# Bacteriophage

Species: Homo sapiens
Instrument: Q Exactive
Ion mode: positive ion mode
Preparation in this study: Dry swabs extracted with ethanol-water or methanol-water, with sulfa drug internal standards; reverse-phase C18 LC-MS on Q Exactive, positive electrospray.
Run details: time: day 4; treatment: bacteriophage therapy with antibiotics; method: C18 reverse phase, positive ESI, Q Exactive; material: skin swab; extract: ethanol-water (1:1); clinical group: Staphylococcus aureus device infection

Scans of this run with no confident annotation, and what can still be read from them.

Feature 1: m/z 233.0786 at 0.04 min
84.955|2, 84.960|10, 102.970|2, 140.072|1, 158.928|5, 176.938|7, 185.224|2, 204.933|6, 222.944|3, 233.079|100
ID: Likely inorganic or metal-containing ion. This scan alone may not settle the call.

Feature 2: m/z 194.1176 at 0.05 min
58.066|17 C3H8N+, 107.049|2, 135.044|51 C8H7O2+, 170.973|1, 194.118|100 C11H16NO2+ (precursor)
ID: Likely formula C11H16NO2 ([M]+, ion C11H16NO2+).
Chance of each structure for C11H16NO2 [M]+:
- 52% (4-carboxyphenyl)methyl-trimethylazanium, C[N+](C)(C)Cc1ccc(C(=O)O)cc1
- 6% (3-carboxyphenyl)methyl-trimethylazanium, C[N+](C)(C)Cc1cccc(C(=O)O)c1
- 42% something else

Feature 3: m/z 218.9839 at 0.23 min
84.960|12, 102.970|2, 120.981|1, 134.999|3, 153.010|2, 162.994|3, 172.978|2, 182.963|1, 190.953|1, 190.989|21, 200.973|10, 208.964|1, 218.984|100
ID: Reads as calcium adduct ion (CaC8H5NO4+).

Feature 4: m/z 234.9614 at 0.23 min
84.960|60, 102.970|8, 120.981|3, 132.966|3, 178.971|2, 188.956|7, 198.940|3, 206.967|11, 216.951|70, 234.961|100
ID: Likely inorganic or metal-containing ion.

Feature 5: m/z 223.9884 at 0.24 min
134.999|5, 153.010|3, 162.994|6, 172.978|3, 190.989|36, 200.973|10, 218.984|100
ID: Likely metal adduct ion.

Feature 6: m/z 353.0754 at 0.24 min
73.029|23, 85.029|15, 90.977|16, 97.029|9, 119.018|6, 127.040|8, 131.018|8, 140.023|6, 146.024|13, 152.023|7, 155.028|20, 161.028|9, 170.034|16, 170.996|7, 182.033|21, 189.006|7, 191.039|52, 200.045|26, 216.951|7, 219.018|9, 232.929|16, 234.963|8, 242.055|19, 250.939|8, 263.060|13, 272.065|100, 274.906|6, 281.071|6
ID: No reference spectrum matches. No confident formula. Small ions: 127.040 C6H7O3+, 97.029 C5H5O2+, 85.029 C4H5O2+, 73.029 C3H5O2+.

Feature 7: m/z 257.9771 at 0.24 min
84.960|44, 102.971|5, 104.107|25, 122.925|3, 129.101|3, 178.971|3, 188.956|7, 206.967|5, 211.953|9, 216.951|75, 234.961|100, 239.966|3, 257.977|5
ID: Likely inorganic or metal-containing ion.

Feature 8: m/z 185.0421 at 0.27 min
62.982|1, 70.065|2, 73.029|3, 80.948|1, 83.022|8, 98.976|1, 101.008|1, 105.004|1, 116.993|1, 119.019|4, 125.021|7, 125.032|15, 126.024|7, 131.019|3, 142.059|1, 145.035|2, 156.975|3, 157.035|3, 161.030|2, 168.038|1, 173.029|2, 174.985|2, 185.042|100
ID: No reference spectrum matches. No confident formula. Precursor loses C2H4O2 to 125.021. Small ions: 73.029 C3H5O2+.

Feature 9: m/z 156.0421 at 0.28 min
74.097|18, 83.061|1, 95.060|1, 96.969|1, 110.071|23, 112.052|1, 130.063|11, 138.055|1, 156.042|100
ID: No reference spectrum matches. No confident formula.

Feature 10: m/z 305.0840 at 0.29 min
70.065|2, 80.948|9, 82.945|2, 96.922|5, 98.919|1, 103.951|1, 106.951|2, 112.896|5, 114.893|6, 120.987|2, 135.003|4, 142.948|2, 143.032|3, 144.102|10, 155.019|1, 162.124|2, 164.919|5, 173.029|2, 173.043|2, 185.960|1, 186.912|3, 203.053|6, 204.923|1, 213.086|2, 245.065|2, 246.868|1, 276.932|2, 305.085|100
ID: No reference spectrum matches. No confident formula. Precursor loses C5H8O4 to 173.043, C6H10O5 to 143.032. Small ions: 70.065 C4H8N+.

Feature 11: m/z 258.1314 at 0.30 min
104.107|2, 155.068|32 C6H12NaO3+, 171.063|100 C6H12NaO4+, 199.991|3, 200.975|4, 258.131|47 C10H21NNaO5+ (precursor)
ID: Best ion formula, uncertain: C10H21NNaO5+.

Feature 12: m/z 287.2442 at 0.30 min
80.948|2, 96.922|5, 100.076|100 C5H10NO+ (piece *CCCNC(C)=O), 112.896|2, 166.963|2, 171.149|88 C9H19N2O+ (piece *CCCCNCCCNC(C)=O), 269.234|4 C14H29N4O+, 287.244|18 C14H31N4O2+ (precursor)
ID: [M+H]+ of C14H30N4O2, probably N1,N12-Diacetylspermine, CC(=O)NCCCNCCCCNCCCNC(C)=O.
Chance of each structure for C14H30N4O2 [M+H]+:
- 72% N1,N12-Diacetylspermine, CC(=O)NCCCNCCCCNCCCNC(C)=O
- 28% something else

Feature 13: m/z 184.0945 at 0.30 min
60.081|2, 70.065|3, 86.097|10 C5H12N+, 114.066|12, 119.019|5, 125.021|100 C4H6NaO3+, 126.091|2, 138.055|2, 143.019|5, 143.032|2, 152.071|5, 161.029|6, 161.041|5, 166.085|2, 166.098|3, 184.095|29 C7H15NNaO3+ (precursor)
ID: Tentatively Carnitine, C[N+](C)(C)CC(O)CC(=O)O (C7H15NO3, [M+Na]+).
Chance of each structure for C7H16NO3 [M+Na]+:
- 61% Carnitine, C[N+](C)(C)CC(O)CC(=O)O
- 39% something else

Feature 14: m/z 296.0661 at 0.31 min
55.081|3, 61.045|2, 80.948|6, 84.909|3, 86.096|14 C5H12N+, 92.976|3, 96.922|4, 104.107|100 C5H14NO+ choline, 120.988|3, 164.920|4, 180.892|8, 180.905|15, 201.948|3, 203.085|4, 236.993|23 C5H11KO6P+ (piece *CCOP(=O)([O-])OCC(O)CO), 256.864|3, 259.721|3, 296.065|30 C8H20KNO6P+ (precursor)
ID: [M+K]+ of C8H20NO6P, probably Glycero-3-phosphocholine, C[N+](C)(C)CCOP(=O)([O-])OCC(O)CO. This scan alone may not settle the call.
Chance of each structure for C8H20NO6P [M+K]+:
- 89% Glycero-3-phosphocholine, C[N+](C)(C)CCOP(=O)([O-])OCC(O)CO
- 11% something else

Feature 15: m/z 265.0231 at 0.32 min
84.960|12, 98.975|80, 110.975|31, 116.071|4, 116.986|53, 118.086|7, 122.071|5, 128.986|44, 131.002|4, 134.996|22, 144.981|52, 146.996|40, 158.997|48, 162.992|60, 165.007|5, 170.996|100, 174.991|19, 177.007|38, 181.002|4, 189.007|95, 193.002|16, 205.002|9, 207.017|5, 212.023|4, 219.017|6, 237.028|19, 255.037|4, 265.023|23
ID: Reads as calcium adduct ion (CaC7H13O8+).
